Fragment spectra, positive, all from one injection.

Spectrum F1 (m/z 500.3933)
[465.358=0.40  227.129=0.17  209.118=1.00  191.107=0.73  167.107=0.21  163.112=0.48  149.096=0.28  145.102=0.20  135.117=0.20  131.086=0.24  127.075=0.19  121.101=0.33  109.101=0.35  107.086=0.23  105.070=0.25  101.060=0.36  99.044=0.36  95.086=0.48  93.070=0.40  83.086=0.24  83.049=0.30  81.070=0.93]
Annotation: Likely formula C28H50O6 ([M+NH4]+, ion C28H54NO6+). Retention 472 s.
Peak formulas, by exact mass: 465.358 C28H49O5+ (loss of H2O + NH3) | 227.129 C12H19O4+ | 209.118 C12H17O3+ | 191.107 C12H15O2+ | 167.107 C10H15O2+ | 163.112 C11H15O+ | 135.117 C10H15+ | 131.086 C10H11+ | 127.075 C7H11O2+ | 109.101 C8H13+ | 107.086 C8H11+ | 105.070 C8H9+ | 101.060 C5H9O2+ | 99.044 C5H7O2+ | 95.086 C7H11+ | 93.070 C7H9+ | 83.086 C6H11+ | 83.049 C5H7O+ | 81.070 C6H9+

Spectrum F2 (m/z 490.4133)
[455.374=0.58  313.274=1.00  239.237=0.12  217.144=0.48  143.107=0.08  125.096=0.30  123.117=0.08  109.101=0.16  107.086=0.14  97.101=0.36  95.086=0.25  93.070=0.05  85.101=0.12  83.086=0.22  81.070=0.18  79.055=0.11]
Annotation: Best ion formula, uncertain: C27H56NO6+. Retention 465 s.
Peak formulas, by exact mass: 455.374 C27H51O5+ (loss of H2O + NH3) | 313.274 C19H37O3+ | 239.237 C16H31O+ | 217.144 C11H21O4+ | 143.107 C8H15O2+ | 123.117 C9H15+ | 109.101 C8H13+ | 107.086 C8H11+ | 97.101 C7H13+ | 95.086 C7H11+ | 93.070 C7H9+ | 85.101 C6H13+ | 83.086 C6H11+ | 81.070 C6H9+ | 79.055 C6H7+

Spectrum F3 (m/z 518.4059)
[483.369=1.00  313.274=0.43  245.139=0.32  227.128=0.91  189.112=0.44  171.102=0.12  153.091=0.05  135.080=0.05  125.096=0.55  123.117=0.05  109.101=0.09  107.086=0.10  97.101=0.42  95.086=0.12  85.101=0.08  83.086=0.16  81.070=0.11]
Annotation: Best ion formula, uncertain: C28H56NO7+. Retention 466 s.
Peak formulas, by exact mass: 483.369 C28H51O6+ (loss of H2O + NH3) | 313.274 C19H37O3+ | 245.139 C12H21O5+ | 227.128 C12H19O4+ | 189.112 C9H17O4+ | 171.102 C9H15O3+ | 153.091 C9H13O2+ | 123.117 C9H15+ | 109.101 C8H13+ | 107.086 C8H11+ | 97.101 C7H13+ | 95.086 C7H11+ | 85.101 C6H13+ | 83.086 C6H11+ | 81.070 C6H9+

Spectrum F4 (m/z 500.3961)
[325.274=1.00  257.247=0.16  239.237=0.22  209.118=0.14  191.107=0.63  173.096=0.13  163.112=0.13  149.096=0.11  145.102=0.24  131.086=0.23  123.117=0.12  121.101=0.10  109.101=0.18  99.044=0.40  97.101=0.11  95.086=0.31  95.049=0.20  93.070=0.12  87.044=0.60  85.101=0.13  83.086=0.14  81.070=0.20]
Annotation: Likely formula C28H50O6 ([M+NH4]+, ion C28H54NO6+). Retention 458 s.
Peak formulas, by exact mass: 325.274 C20H37O3+ | 257.247 C16H33O2+ | 239.237 C16H31O+ | 209.118 C12H17O3+ | 191.107 C12H15O2+ | 173.096 C12H13O+ | 163.112 C11H15O+ | 131.086 C10H11+ | 123.117 C9H15+ | 109.101 C8H13+ | 99.044 C5H7O2+ | 97.101 C7H13+ | 95.086 C7H11+ | 95.049 C6H7O+ | 93.070 C7H9+ | 87.044 C4H7O2+ | 85.101 C6H13+ | 83.086 C6H11+ | 81.070 C6H9+

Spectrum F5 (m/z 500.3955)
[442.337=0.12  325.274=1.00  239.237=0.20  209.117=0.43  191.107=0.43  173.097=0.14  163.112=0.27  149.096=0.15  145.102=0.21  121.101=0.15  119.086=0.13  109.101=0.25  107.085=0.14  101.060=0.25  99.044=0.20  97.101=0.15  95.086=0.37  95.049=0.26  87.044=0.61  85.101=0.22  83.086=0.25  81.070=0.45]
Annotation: Likely formula C28H50O6 ([M+NH4]+, ion C28H54NO6+). Retention 454 s.
Peak formulas, by exact mass: 325.274 C20H37O3+ | 239.237 C16H31O+ | 209.117 C12H17O3+ | 191.107 C12H15O2+ | 173.097 C12H13O+ | 163.112 C11H15O+ | 119.086 C9H11+ | 109.101 C8H13+ | 107.085 C8H11+ | 101.060 C5H9O2+ | 99.044 C5H7O2+ | 97.101 C7H13+ | 95.086 C7H11+ | 95.049 C6H7O+ | 87.044 C4H7O2+ | 85.101 C6H13+ | 83.086 C6H11+ | 81.070 C6H9+

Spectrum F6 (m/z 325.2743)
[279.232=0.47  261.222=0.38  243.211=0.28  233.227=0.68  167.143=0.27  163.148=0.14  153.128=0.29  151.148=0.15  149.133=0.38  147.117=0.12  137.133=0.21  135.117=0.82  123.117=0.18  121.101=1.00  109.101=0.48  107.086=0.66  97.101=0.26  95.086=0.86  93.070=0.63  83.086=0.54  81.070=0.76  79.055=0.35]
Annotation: Likely formula C20H36O3 ([M+H]+, ion C20H37O3+). Retention 453 s.
Peak formulas, by exact mass: 279.232 C18H31O2+ (loss of C2H6O) | 261.222 C18H29O+ (loss of C2H8O2) | 243.211 C18H27+ (loss of C2H10O3) | 233.227 C17H29+ (loss of C3H8O3) | 167.143 C11H19O+ | 163.148 C12H19+ | 153.128 C10H17O+ | 151.148 C11H19+ | 149.133 C11H17+ | 137.133 C10H17+ | 135.117 C10H15+ | 123.117 C9H15+ | 109.101 C8H13+ | 107.086 C8H11+ | 97.101 C7H13+ | 95.086 C7H11+ | 93.070 C7H9+ | 83.086 C6H11+ | 81.070 C6H9+ | 79.055 C6H7+

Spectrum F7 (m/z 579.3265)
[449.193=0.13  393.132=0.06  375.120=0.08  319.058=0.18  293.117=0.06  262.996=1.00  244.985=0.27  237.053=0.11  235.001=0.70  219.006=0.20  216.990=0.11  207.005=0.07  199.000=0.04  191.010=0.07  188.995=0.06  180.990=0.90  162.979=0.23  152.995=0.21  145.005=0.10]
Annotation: Best ion formula, uncertain: C28H52O10P+. Retention 447 s.
Peak formulas, by exact mass: 449.193 C20H34O9P+ | 393.132 C16H26O9P+ | 262.996 C8H8O8P+ | 244.985 C8H6O7P+ | 237.053 C8H14O6P+ | 235.001 C7H8O7P+ | 219.006 C7H8O6P+ | 216.990 C7H6O6P+ | 207.005 C6H8O6P+ | 199.000 C4H8O7P+ | 191.010 C6H8O5P+ | 188.995 C6H6O5P+ | 180.990 C4H6O6P+ | 162.979 C4H4O5P+ | 152.995 C3H6O5P+ | 145.005 C5H6O3P+

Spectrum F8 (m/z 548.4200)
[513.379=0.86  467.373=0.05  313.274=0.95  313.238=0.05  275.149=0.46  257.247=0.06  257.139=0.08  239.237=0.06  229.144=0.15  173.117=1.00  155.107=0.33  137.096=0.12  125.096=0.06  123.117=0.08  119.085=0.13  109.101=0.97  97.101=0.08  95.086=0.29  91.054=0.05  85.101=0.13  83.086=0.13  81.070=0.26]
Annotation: Small ions: 173.117 C9H17O3+, 155.107 C9H15O2+, 137.096 C9H13O+, 123.117 C9H15+, 119.085 C9H11+, 109.101 C8H13+, 97.101 C7H13+, 95.086 C7H11+, 91.054 C7H7+, 85.101 C6H13+, 83.086 C6H11+, 81.070 C6H9+. Retention 449 s.

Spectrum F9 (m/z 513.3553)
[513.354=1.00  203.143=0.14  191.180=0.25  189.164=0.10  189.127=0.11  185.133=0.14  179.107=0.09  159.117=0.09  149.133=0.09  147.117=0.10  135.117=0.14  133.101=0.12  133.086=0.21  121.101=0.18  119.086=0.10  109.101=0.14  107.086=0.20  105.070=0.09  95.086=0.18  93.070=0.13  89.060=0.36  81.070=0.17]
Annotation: Likely formula C30H50O5 ([M+Na]+, ion C30H50NaO5+). Retention 456 s.
Peak formulas, by exact mass: 513.354 C30H50NaO5+ precursor | 203.143 C14H19O+ | 191.180 C14H23+ | 189.164 C14H21+ | 189.127 C13H17O+ | 185.133 C14H17+ | 179.107 C11H15O2+ | 159.117 C12H15+ | 149.133 C11H17+ | 135.117 C10H15+ | 119.086 C9H11+ | 109.101 C8H13+ | 107.086 C8H11+ | 105.070 C8H9+ | 95.086 C7H11+ | 93.070 C7H9+ | 81.070 C6H9+

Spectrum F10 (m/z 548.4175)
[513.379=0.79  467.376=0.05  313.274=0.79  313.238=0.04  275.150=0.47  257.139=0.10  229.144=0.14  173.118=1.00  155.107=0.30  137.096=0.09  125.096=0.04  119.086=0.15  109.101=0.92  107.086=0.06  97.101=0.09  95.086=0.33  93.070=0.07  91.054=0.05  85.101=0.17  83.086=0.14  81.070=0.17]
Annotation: Formula candidates: C29H58NO8+ 0.63. If C29H58NO8+: main product ions: 513.379 C29H53O7+, 313.274 C19H37O3+, 313.238 C18H33O4+, 275.150 C13H23O6+, 257.139 C13H21O5+, 229.144 C12H21O4+, 173.118 C9H17O3+, 155.107 C9H15O2+, 137.096 C9H13O+, 119.086 C9H11+, 109.101 C8H13+, 107.086 C8H11+, 97.101 C7H13+, 95.086 C7H11+, 93.070 C7H9+, 91.054 C7H7+, 85.101 C6H13+, 83.086 C6H11+, 81.070 C6H9+. Neutral losses: H2O + NH3 to 513.379. Retention 450 s.

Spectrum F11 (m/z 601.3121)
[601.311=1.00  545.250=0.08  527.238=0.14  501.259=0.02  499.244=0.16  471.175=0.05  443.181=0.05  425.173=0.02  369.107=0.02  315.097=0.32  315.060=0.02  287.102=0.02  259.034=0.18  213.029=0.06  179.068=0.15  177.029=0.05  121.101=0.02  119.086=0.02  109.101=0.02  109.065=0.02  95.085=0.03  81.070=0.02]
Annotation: Likely formula C28H51O10P ([M+Na]+, ion C28H51NaO10P+). This scan alone may not settle the call. Retention 446 s.
Peak formulas, by exact mass: 601.311 C28H51NaO10P+ precursor | 545.250 C24H43NaO10P+ (loss of C4H8) | 527.238 C24H41NaO9P+ (loss of C4H10O) | 501.259 C23H43NaO8P+ | 471.175 C20H33NaO9P+ | 443.181 C19H33NaO8P+ | 369.107 C15H23NaO7P+ | 315.097 C12H21NaO6P+ | 315.060 C11H17NaO7P+ | 287.102 C11H21NaO5P+ | 259.034 C8H13NaO6P+ | 213.029 C7H11NaO4P+ | 179.068 C8H12NaO3+ | 177.029 C4H11NaO4P+ | 119.086 C9H11+ | 109.101 C8H13+ | 109.065 C7H9O+ | 95.085 C7H11+ | 81.070 C6H9+

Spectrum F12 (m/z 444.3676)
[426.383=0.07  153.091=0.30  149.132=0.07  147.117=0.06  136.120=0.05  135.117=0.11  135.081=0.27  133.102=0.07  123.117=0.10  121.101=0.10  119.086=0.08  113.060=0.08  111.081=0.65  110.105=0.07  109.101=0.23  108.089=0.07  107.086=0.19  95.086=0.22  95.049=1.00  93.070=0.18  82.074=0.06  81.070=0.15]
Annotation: Best ion formula, uncertain: C23H51NNaO5+. Another ion of the same compound would help confirm this. Retention 462 s.
Peak formulas, by exact mass: 153.091 C9H13O2+ | 149.132 C11H17+ | 135.117 C10H15+ | 123.117 C9H15+ | 119.086 C9H11+ | 113.060 C6H9O2+ | 111.081 C7H11O+ | 109.101 C8H13+ | 107.086 C8H11+ | 95.086 C7H11+ | 95.049 C6H7O+ | 93.070 C7H9+ | 81.070 C6H9+

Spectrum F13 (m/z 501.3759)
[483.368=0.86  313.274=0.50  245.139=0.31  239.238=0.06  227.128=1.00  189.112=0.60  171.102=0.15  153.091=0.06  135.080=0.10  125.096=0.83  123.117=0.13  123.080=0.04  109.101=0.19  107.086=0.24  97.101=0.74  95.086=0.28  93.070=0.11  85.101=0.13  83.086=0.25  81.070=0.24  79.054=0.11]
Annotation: Best ion formula, uncertain: C28H53O7+. Retention 465 s.
Peak formulas, by exact mass: 483.368 C28H51O6+ (loss of H2O) | 313.274 C19H37O3+ | 245.139 C12H21O5+ | 239.238 C16H31O+ | 227.128 C12H19O4+ | 189.112 C9H17O4+ | 171.102 C9H15O3+ | 153.091 C9H13O2+ | 123.117 C9H15+ | 109.101 C8H13+ | 107.086 C8H11+ | 97.101 C7H13+ | 95.086 C7H11+ | 93.070 C7H9+ | 85.101 C6H13+ | 83.086 C6H11+ | 81.070 C6H9+ | 79.054 C6H7+

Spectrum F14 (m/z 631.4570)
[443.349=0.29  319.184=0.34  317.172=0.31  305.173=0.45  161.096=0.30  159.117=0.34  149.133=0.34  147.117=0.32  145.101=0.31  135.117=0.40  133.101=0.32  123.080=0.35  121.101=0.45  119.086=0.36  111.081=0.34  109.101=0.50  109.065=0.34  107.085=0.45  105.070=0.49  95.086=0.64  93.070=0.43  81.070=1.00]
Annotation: Best ion formula, uncertain: C38H63O7+. This scan alone may not settle the call. Retention 472 s.
Peak formulas, by exact mass: 161.096 C11H13O+ | 159.117 C12H15+ | 149.133 C11H17+ | 135.117 C10H15+ | 119.086 C9H11+ | 111.081 C7H11O+ | 109.101 C8H13+ | 109.065 C7H9O+ | 107.085 C8H11+ | 105.070 C8H9+ | 95.086 C7H11+ | 93.070 C7H9+ | 81.070 C6H9+

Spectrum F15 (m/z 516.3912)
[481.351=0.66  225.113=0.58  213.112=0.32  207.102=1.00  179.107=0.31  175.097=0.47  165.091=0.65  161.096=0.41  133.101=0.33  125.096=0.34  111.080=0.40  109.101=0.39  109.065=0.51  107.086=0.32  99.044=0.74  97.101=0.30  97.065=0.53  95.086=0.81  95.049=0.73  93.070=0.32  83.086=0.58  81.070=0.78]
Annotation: Likely formula C28H50O7 ([M+NH4]+, ion C28H54NO7+). Retention 450 s.
Peak formulas, by exact mass: 481.351 C28H49O6+ (loss of H2O + NH3) | 225.113 C12H17O4+ | 213.112 C11H17O4+ | 207.102 C12H15O3+ | 179.107 C11H15O2+ | 175.097 C8H15O4+ | 165.091 C10H13O2+ | 161.096 C11H13O+ | 111.080 C7H11O+ | 109.101 C8H13+ | 109.065 C7H9O+ | 107.086 C8H11+ | 99.044 C5H7O2+ | 97.101 C7H13+ | 97.065 C6H9O+ | 95.086 C7H11+ | 95.049 C6H7O+ | 93.070 C7H9+ | 83.086 C6H11+ | 81.070 C6H9+
Structure candidates for C28H50O7 [M+NH4]+, most likely first: 15% CCCCCCCCCCCCCCCC(=O)OCC1OC2(O)C(C)(C)C2(O)C2(O)C(C)(C)C12O | 85% none of these

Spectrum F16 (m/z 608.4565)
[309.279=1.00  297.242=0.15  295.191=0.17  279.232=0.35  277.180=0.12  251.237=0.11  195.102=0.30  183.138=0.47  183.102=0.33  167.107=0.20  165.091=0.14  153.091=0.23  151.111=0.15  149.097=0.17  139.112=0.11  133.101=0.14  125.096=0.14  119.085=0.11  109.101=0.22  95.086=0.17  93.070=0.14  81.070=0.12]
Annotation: Formula candidates: C32H66NO7S+ 0.82. If C32H66NO7S+: fragments: 309.279 C20H37O2+, 297.242 C18H33O3+, 295.191 C17H27O4+, 279.232 C18H31O2+, 277.180 C17H25O3+, 251.237 C17H31O+, 195.102 C11H15O3+, 183.138 C11H19O2+, 183.102 C10H15O3+, 167.107 C10H15O2+, 165.091 C10H13O2+, 153.091 C9H13O2+, 151.111 C10H15O+, 139.112 C9H15O+, 119.085 C9H11+, 109.101 C8H13+, 95.086 C7H11+, 93.070 C7H9+, 81.070 C6H9+. Retention 458 s.

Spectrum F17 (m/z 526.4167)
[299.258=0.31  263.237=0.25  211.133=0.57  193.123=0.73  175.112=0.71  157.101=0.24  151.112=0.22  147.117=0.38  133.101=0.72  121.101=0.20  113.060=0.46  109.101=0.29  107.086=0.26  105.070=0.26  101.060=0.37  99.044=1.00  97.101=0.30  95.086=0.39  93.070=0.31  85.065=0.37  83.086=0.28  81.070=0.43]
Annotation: Small ions: 157.101 C12H13+, 151.112 C10H15O+, 113.060 C6H9O2+, 109.101 C8H13+, 107.086 C8H11+, 105.070 C8H9+, 101.060 C5H9O2+, 99.044 C5H7O2+, 97.101 C7H13+, 95.086 C7H11+, 93.070 C7H9+, 85.065 C5H9O+, 83.086 C6H11+, 81.070 C6H9+. Retention 452 s.

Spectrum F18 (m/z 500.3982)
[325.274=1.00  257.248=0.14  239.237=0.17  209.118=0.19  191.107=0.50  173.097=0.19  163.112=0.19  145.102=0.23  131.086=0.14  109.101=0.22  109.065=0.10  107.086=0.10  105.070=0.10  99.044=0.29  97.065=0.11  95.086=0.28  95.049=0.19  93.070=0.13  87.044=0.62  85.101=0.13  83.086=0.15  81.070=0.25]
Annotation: Likely formula C28H50O6 ([M+NH4]+, ion C28H54NO6+). Retention 457 s.
Peak formulas, by exact mass: 325.274 C20H37O3+ | 257.248 C16H33O2+ | 239.237 C16H31O+ | 209.118 C12H17O3+ | 191.107 C12H15O2+ | 173.097 C12H13O+ | 163.112 C11H15O+ | 131.086 C10H11+ | 109.101 C8H13+ | 109.065 C7H9O+ | 107.086 C8H11+ | 105.070 C8H9+ | 99.044 C5H7O2+ | 97.065 C6H9O+ | 95.086 C7H11+ | 95.049 C6H7O+ | 93.070 C7H9+ | 87.044 C4H7O2+ | 85.101 C6H13+ | 83.086 C6H11+ | 81.070 C6H9+

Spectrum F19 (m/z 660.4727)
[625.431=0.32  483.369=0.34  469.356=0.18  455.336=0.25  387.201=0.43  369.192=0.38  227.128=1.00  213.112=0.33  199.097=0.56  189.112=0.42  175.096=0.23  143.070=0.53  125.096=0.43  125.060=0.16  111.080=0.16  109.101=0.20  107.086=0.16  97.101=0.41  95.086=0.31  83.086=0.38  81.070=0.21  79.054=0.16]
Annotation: Best ion formula, uncertain: C35H66NO10+. Retention 473 s.
Peak formulas, by exact mass: 625.431 C35H61O9+ (loss of H2O + NH3) | 483.369 C28H51O6+ | 455.336 C26H47O6+ | 387.201 C19H31O8+ | 227.128 C12H19O4+ | 213.112 C11H17O4+ | 199.097 C10H15O4+ | 189.112 C9H17O4+ | 175.096 C8H15O4+ | 143.070 C7H11O3+ | 125.060 C7H9O2+ | 111.080 C7H11O+ | 109.101 C8H13+ | 107.086 C8H11+ | 97.101 C7H13+ | 95.086 C7H11+ | 83.086 C6H11+ | 81.070 C6H9+ | 79.054 C6H7+

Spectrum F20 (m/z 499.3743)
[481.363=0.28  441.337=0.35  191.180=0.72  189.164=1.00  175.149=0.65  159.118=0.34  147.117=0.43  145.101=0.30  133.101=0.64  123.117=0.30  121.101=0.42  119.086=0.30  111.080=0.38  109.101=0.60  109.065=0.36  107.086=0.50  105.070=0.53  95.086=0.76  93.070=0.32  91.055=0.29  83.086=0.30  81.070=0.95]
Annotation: Best ion formula, uncertain: C30H52NaO4+. This scan alone may not settle the call. Retention 453 s.
Peak formulas, by exact mass: 191.180 C14H23+ | 189.164 C14H21+ | 175.149 C13H19+ | 159.118 C12H15+ | 123.117 C9H15+ | 119.086 C9H11+ | 111.080 C7H11O+ | 109.101 C8H13+ | 109.065 C7H9O+ | 107.086 C8H11+ | 105.070 C8H9+ | 95.086 C7H11+ | 93.070 C7H9+ | 91.055 C7H7+ | 83.086 C6H11+ | 81.070 C6H9+

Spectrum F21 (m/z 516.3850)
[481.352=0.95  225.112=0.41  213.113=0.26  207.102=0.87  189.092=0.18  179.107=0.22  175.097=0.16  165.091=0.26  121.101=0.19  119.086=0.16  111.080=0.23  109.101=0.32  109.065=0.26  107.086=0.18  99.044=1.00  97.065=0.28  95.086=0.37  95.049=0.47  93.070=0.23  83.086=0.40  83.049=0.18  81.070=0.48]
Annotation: Small ions: 119.086 C9H11+, 109.101 C8H13+, 109.065 C7H9O+, 107.086 C8H11+, 99.044 C5H7O2+, 97.065 C6H9O+, 95.086 C7H11+, 95.049 C6H7O+, 93.070 C7H9+, 83.086 C6H11+, 83.049 C5H7O+, 81.070 C6H9+. Retention 453 s.

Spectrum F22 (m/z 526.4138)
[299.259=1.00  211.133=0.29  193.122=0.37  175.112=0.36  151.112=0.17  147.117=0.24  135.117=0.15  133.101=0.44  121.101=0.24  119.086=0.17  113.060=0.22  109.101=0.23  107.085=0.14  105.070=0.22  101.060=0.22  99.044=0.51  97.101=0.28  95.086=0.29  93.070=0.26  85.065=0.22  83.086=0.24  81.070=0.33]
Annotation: Likely formula C30H52O6 ([M+NH4]+, ion C30H56NO6+). This scan alone may not settle the call. Retention 447 s.
Peak formulas, by exact mass: 299.259 C18H35O3+ | 211.133 C12H19O3+ | 193.122 C12H17O2+ | 175.112 C12H15O+ | 151.112 C10H15O+ | 135.117 C10H15+ | 119.086 C9H11+ | 113.060 C6H9O2+ | 109.101 C8H13+ | 107.085 C8H11+ | 105.070 C8H9+ | 101.060 C5H9O2+ | 99.044 C5H7O2+ | 97.101 C7H13+ | 95.086 C7H11+ | 93.070 C7H9+ | 85.065 C5H9O+ | 83.086 C6H11+ | 81.070 C6H9+

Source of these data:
Mass spectrometer: Q Exactive
Sample: run type: blank
Title: Homechem LCMS data
